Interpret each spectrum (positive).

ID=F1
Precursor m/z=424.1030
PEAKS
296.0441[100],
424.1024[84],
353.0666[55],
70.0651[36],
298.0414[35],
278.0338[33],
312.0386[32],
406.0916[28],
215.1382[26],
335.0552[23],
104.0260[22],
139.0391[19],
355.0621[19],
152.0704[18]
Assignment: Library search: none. Ranked ion formulas (unconfirmed): C20H20ClN3NaO4+ (score 0.10, explains 79%). Small ions: 152.0704 C8H10NO2+, 139.0391 C7H7O3+, 70.0651 C4H8N+. RT 246 s.

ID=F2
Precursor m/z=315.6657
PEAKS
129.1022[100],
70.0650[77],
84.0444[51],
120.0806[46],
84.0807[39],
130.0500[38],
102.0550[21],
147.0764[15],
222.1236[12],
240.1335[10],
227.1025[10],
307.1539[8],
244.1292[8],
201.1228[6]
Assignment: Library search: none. No formula scored well. Small ions: 102.0550 C4H8NO2+, 84.0807 C5H10N+, 84.0444 C4H6NO+, 70.0650 C4H8N+. RT 229 s.

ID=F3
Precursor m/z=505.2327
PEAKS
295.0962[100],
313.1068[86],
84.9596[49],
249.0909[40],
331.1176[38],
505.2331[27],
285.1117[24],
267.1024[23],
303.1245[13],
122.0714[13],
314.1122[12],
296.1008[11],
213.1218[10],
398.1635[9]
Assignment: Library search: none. No formula scored well. Small ions: 122.0714 C6H8N3+. RT 222 s.

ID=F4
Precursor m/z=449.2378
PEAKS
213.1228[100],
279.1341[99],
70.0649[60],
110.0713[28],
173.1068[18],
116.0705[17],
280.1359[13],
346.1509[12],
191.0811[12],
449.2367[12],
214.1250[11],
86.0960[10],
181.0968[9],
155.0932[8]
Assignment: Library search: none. No formula scored well. Small ions: 173.1068 C11H13N2+, 116.0705 C5H10NO2+, 110.0713 C5H8N3+, 86.0960 C5H12N+, 70.0649 C4H8N+. RT 246 s.

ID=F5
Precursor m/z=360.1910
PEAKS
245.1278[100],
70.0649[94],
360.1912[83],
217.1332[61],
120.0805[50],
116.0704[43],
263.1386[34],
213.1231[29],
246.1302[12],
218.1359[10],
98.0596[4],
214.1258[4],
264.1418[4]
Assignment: Likely Phe-Pro-Pro, NC(Cc1ccccc1)C(=O)N1CCCC1C(=O)N1CCCC1C(=O)O or a close isomer (C19H25N3O4, [M+H]+). Likely class: Polypeptides. Estimated probability 0.75. RT 218 s.
Fragment ions: 70.0649 C4H8N+ | 98.0596 C5H8NO+ | 116.0704 C5H10NO2+ | 120.0805 C8H10N+ | 213.1231 C10H17N2O3+ (C9H9NO lost) | 217.1332 C13H17N2O+ (C6H9NO3 lost) | 245.1278 C14H17N2O2+ (C5H9NO2 lost) | 263.1386 C14H19N2O3+ (C5H7NO lost) | 360.1912 C19H26N3O4+ (precursor)
Possible structures for C19H25N3O4 [M+H]+ (probability): 0.75 Phe-Pro-Pro, NC(Cc1ccccc1)C(=O)N1CCCC1C(=O)N1CCCC1C(=O)O | 0.25 none of these

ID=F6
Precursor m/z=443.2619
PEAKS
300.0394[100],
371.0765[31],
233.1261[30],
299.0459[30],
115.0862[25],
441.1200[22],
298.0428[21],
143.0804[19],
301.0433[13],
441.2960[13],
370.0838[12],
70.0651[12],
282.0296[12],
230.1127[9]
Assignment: Ion formula C22H36N4NaO4+; adduct and structure open. A better scan would help confirm this. Some main peaks are unassigned, so the spectrum may be mixed. RT 243 s.

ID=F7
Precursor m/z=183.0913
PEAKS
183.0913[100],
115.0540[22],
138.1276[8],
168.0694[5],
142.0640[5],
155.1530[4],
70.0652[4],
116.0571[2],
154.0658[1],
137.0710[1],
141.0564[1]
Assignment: Likely Harman, Cc1nccc2c1[nH]c1ccccc12 (C12H10N2, [M+H]+). A better scan would help confirm this. Estimated probability 0.86. RT 221 s.
Fragment ions: 115.0540 C9H7+ (C3H4N2 lost) | 142.0640 C10H8N+ (C2H3N lost) | 154.0658 C11H8N+ (CH3N lost) | 183.0913 C12H11N2+ (precursor)
Possible structures for C12H10N2 [M+H]+ (probability): 0.86 Harman, Cc1nccc2c1[nH]c1ccccc12 | 0.14 none of these

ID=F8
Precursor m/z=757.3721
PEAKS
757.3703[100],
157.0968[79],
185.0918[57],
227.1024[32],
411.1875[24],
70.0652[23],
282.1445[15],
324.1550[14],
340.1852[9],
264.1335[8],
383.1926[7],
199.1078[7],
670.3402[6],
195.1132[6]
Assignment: Ion C32H53N8O13+, likely [M+H]+ of C32H52N8O13; structure open. Estimated probability 0.77. RT 214 s.
Fragment ions: 70.0652 C4H8N+ | 157.0968 C7H13N2O2+ | 185.0918 C8H13N2O3+ | 195.1132 C10H15N2O2+ | 199.1078 C9H15N2O3+ | 227.1024 C10H15N2O4+ | 264.1335 C13H18N3O3+ | 282.1445 C13H20N3O4+ | 324.1550 C15H22N3O5+ | 670.3402 C29H48N7O11+ (C3H5NO2 lost) | 757.3703 C32H53N8O13+ (precursor)

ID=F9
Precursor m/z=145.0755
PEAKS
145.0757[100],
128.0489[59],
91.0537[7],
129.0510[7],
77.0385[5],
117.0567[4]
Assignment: [M+H]+ of C9H8N2; best candidate, uncertain: 4-Aminoquinoline, Nc1ccnc2ccccc12. Likely class: Quinolines and derivatives. Estimated probability 0.59. RT 210 s.
Fragment ions: 77.0385 C6H5+ (C3H4N2 lost) | 91.0537 C7H7+ (C2H2N2 lost) | 128.0489 C9H6N+ (NH3 lost) | 145.0757 C9H9N2+ (precursor)
Possible structures for C9H8N2 [M+H]+ (probability): 0.59 4-Aminoquinoline, Nc1ccnc2ccccc12 | 0.15 2-aminoquinoline, Nc1ccc2ccccc2n1 | 0.26 none of these

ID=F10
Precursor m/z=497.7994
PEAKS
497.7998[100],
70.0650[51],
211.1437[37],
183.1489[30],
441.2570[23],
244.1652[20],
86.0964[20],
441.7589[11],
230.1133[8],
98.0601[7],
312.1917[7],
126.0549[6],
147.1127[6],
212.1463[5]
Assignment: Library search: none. No formula scored well. Small ions: 147.1127 C6H15N2O2+, 126.0549 C6H8NO2+, 98.0601 C5H8NO+, 86.0964 C5H12N+, 70.0650 C4H8N+. RT 250 s.

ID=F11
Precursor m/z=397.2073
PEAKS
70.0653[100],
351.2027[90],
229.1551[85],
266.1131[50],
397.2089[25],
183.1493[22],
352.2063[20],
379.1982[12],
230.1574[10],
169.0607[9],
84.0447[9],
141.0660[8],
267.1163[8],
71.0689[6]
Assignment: Ion C18H29N4O6+, likely [M+H]+ of C18H28N4O6; structure open. Likely class: Polypeptides. Estimated probability 0.88. RT 240 s.
Fragment ions: 70.0653 C4H8N+ | 84.0447 C4H6NO+ | 141.0660 C6H9N2O2+ | 169.0607 C7H9N2O3+ | 183.1493 C10H19N2O+ | 229.1551 C11H21N2O3+ (C7H8N2O3 lost) | 266.1131 C12H16N3O4+ (C6H13NO2 lost) | 351.2027 C17H27N4O4+ (CH2O2 lost) | 379.1982 C18H27N4O5+ (H2O lost) | 397.2089 C18H29N4O6+ (precursor)
Possible structures for C18H28N4O6 [M+H]+ (probability): 0.11 CCC(C)C(NC(=O)C1CCCN1C(=O)CNC(=O)C1CCC(=O)N1)C(=O)O (in silico) | 0.03 CC(C)CC(NC(=O)C1CCCN1C(=O)CNC(=O)C1CCC(=O)N1)C(=O)O (in silico) | 0.86 none of these

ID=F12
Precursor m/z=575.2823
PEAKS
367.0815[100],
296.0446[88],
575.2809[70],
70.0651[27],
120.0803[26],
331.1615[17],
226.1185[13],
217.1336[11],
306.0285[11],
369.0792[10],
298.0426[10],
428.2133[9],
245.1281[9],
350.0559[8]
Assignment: Ion formula C27H39N6O8+; adduct and structure open. Likely class: Polypeptides. Estimated probability 0.99. RT 216 s.
Fragment ions: 70.0651 C4H8N+ | 120.0803 C8H10N+ | 217.1336 C13H17N2O+ | 226.1185 C10H16N3O3+ | 245.1281 C14H17N2O2+ | 331.1615 C13H23N4O6+ | 369.0792 C12H13N6O8+ | 428.2133 C18H30N5O7+ (C9H9NO lost) | 575.2809 C27H39N6O8+ (precursor)

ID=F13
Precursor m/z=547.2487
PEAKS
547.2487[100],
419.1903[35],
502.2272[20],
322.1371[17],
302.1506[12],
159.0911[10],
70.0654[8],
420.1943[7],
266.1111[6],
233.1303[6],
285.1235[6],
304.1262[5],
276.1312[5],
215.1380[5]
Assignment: Best ion formula, uncertain: C25H35N6O8+. A better scan would help confirm this. Estimated probability 0.59. RT 232 s.
Fragment ions: 70.0654 C4H8N+ | 159.0911 C10H11N2+ | 215.1380 C10H19N2O3+ | 285.1235 C16H17N2O3+ | 302.1506 C16H20N3O3+ | 304.1262 C12H20N2O7+• | 547.2487 C25H35N6O8+ (precursor)
Possible structures for C25H34N6O8 [M+H]+ (probability): 0.12 CC(C)C(NC(=O)C(CCC(N)=O)NC(=O)C(CC(=O)O)NC(=O)C(N)Cc1c[nH]c2ccccc12)C(=O)O (in silico) | 0.88 none of these

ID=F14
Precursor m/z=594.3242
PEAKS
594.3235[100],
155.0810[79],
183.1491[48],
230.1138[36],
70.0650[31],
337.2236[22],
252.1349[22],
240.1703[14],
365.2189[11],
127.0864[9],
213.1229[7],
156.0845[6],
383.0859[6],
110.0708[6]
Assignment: Tentatively CCC(C)C(NC(=O)C1CCCN1C(=O)CNC(=O)C1CCCN1)C(=O)N1CCCC1C(=O)NC(CC(N)=O)C(=O)O or a related isomer (C27H43N7O8, [M+H]+). Estimated probability 0.60. RT 224 s.
Fragment ions: 70.0650 C4H8N+ | 110.0708 C5H8N3+ | 127.0864 C6H11N2O+ | 155.0810 C7H11N2O2+ | 183.1491 C10H19N2O+ | 213.1229 C10H17N2O3+ | 240.1703 C12H22N3O2+ | 252.1349 C12H18N3O3+ | 337.2236 C17H29N4O3+ | 365.2189 C18H29N4O4+ | 594.3235 C27H44N7O8+ (precursor)
Possible structures for C27H43N7O8 [M+H]+ (probability): 0.60 CCC(C)C(NC(=O)C1CCCN1C(=O)CNC(=O)C1CCCN1)C(=O)N1CCCC1C(=O)NC(CC(N)=O)C(=O)O | 0.40 none of these

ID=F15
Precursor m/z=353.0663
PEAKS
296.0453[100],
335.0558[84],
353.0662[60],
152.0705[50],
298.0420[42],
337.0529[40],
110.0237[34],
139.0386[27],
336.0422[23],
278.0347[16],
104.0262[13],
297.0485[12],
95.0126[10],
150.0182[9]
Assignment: Best ion formula, uncertain: C13H19Cl2N2O5+. Estimated probability 0.68. RT 229 s.
Fragment ions: 95.0126 C5H3O2+ | 104.0262 C4H7ClN+ | 110.0237 C5H4NO2+ | 139.0386 C7H7O3+ | 150.0182 C7H4NO3+ | 152.0705 C8H10NO2+ | 278.0347 C11H14Cl2NO3+ (C2H5NO2 lost) | 296.0453 C11H16Cl2NO4+ (C2H3NO lost) | 335.0558 C13H17Cl2N2O4+ (H2O lost) | 353.0662 C13H19Cl2N2O5+ (precursor)
Possible structures for C13H18Cl2N2O5 [M+H]+ (probability): 0.22 CC1(C(Cl)Cl)OC(=O)C2=C(O)CC(O)CC2C1NC(=O)CN (in silico) | 0.78 none of these

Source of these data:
Sample origin: Burkholderia
Instrument: impact
Strain: Burkholderia multivorans CF-1
Extract: solid-phase extraction
Time: 48 h
Medium: LB
Study: Burkholderia trimethoprim LB
MassIVE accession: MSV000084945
